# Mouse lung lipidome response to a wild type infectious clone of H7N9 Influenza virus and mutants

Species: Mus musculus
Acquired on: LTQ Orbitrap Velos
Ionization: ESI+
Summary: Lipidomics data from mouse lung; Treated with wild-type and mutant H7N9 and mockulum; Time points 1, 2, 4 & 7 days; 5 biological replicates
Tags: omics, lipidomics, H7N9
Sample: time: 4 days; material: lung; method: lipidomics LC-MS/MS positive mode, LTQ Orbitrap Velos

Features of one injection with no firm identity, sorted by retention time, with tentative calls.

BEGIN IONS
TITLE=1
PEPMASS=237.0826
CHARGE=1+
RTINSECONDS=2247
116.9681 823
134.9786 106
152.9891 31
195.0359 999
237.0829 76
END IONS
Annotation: Likely calcium adduct ion: CaC8H21O3S+. Confidence 0.93.

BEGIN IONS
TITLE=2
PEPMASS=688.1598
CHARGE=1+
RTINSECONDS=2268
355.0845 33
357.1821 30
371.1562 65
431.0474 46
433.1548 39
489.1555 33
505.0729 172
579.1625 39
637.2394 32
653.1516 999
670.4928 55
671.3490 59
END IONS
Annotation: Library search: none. Ranked ion formulas (unconfirmed): C30H30N3O16+, score 0.09.

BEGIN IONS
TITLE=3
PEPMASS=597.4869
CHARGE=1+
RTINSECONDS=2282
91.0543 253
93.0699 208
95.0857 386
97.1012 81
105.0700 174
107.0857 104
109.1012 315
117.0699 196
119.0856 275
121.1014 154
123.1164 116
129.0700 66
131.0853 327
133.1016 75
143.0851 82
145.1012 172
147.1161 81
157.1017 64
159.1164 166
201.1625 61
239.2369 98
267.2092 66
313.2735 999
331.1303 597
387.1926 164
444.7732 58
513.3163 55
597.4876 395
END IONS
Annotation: Tentative composition C39H65O4+.
Peak formulas, by exact mass: m/z 597.4876 C39H65O4+ precursor; m/z 313.2735 C19H37O3+; m/z 239.2369 C16H31O+; m/z 159.1164 C12H15+; m/z 157.1017 C12H13+; m/z 147.1161 C11H15+; m/z 145.1012 C11H13+; m/z 143.0851 C11H11+; m/z 133.1016 C10H13+; m/z 131.0853 C10H11+; m/z 129.0700 C10H9+; m/z 123.1164 C9H15+; m/z 121.1014 C9H13+; m/z 119.0856 C9H11+; m/z 117.0699 C9H9+; m/z 109.1012 C8H13+; m/z 107.0857 C8H11+; m/z 105.0700 C8H9+; m/z 97.1012 C7H13+; m/z 95.0857 C7H11+; m/z 93.0699 C7H9+; m/z 91.0543 C7H7+

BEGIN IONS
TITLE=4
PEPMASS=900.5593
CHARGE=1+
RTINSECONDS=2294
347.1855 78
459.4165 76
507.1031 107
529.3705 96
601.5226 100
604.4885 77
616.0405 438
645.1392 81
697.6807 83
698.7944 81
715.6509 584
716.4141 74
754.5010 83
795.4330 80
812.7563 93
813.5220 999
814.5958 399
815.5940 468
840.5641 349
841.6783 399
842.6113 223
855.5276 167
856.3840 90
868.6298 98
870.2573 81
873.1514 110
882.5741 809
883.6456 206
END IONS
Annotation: The ion is C47H83NO13P+. Another ion of the same compound would help confirm this. Some main peaks are unassigned, so the spectrum may be mixed.

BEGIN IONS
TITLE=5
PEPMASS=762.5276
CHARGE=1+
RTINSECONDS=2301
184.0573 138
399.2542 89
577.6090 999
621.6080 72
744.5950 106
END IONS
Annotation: Tentative composition C40H77NO10P+. A better scan would help confirm this. Some main peaks are unassigned, so the spectrum may be mixed.

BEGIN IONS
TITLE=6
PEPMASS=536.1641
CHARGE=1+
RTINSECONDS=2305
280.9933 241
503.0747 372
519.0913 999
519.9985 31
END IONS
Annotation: Likely siloxane background ion. A better scan would help confirm this. Confidence 0.93.

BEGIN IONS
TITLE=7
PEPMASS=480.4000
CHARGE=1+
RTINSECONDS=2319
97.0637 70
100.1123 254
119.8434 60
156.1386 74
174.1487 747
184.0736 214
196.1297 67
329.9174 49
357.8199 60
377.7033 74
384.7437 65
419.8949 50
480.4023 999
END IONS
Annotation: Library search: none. No formula scored well. By mass alone: 156.1386 C9H18NO+, 100.1123 C6H14N+.

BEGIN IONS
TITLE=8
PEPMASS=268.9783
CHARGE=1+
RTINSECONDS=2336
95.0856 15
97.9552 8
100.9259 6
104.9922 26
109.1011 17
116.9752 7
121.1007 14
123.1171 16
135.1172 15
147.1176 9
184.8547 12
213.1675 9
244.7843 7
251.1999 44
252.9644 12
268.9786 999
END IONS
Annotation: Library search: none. No formula scored well.

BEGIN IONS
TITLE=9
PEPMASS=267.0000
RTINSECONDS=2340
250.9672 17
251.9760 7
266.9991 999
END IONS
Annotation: Likely inorganic or metal-containing ion. A better scan would help confirm this. Confidence 0.78.

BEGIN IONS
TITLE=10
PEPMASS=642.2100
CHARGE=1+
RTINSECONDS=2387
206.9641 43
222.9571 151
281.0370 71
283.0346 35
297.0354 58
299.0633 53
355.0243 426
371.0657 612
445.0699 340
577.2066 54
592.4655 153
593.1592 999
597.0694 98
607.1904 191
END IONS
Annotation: Likely siloxane background ion. A better scan would help confirm this. Confidence 0.93.

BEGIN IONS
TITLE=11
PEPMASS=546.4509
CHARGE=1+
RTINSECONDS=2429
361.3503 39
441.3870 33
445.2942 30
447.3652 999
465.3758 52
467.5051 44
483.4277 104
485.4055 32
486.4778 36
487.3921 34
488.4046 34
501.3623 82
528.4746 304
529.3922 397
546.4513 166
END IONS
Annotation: Tentative composition C34H60NO4+.

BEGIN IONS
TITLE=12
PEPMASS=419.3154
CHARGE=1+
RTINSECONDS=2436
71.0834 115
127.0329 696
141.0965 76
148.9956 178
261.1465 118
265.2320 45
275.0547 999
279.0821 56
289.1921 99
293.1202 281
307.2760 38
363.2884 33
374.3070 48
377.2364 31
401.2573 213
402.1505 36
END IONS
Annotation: Tentative composition C26H43O4+. A better scan would help confirm this. Some main peaks are unassigned, so the spectrum may be mixed.

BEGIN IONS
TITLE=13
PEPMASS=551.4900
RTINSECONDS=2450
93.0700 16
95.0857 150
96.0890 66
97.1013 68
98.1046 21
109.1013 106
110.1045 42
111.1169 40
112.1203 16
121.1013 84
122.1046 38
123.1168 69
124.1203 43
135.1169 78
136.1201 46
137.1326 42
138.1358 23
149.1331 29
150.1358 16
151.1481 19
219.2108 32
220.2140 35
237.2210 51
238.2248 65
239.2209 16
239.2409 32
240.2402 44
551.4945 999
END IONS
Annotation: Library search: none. No formula scored well. By mass alone: 151.1481 C11H19+, 149.1331 C11H17+, 137.1326 C10H17+, 135.1169 C10H15+, 123.1168 C9H15+, 121.1013 C9H13+, 111.1169 C8H15+, 109.1013 C8H13+, 97.1013 C7H13+, 95.0857 C7H11+, 93.0700 C7H9+.

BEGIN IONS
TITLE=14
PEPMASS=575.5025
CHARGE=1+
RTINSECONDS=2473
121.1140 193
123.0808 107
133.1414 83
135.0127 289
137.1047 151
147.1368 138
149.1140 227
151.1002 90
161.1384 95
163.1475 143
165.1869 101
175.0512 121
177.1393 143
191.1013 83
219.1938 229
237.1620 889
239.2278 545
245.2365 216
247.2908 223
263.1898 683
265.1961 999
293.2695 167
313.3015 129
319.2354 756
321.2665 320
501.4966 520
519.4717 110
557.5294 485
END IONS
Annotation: The ion is C37H67O4+. A better scan would help confirm this.

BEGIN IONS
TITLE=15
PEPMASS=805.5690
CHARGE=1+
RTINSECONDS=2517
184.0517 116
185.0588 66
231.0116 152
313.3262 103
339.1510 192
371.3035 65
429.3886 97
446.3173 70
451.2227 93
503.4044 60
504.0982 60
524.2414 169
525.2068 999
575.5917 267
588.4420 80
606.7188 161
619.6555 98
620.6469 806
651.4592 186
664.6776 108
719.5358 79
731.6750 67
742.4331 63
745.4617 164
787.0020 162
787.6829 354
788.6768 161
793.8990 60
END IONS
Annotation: Tentative composition C42H82N2O10P+. A better scan would help confirm this. Some main peaks are unassigned, so the spectrum may be mixed.

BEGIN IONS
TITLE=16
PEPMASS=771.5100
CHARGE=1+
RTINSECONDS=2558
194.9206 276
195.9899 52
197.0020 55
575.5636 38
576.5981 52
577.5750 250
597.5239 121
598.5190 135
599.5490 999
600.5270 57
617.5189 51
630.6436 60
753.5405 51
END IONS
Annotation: Tentative composition C40H77NaO10P+. A better scan would help confirm this.

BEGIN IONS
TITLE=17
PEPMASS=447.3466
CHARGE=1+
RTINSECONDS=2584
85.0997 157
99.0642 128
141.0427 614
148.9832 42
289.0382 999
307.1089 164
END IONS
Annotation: Tentative composition C28H47O4+. Some main peaks are unassigned, so the spectrum may be mixed.

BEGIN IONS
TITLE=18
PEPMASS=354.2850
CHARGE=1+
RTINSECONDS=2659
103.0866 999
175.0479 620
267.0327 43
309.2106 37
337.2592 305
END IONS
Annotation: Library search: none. No formula scored well. Neutral losses: NH3 to 337.2592. By mass alone: 103.0866 C4H11N2O+.

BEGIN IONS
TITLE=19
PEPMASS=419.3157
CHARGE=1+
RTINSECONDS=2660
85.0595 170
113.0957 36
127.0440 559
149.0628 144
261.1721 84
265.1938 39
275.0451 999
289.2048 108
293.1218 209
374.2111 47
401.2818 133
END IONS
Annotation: The ion is C26H43O4+. A better scan would help confirm this. Some main peaks are unassigned, so the spectrum may be mixed.
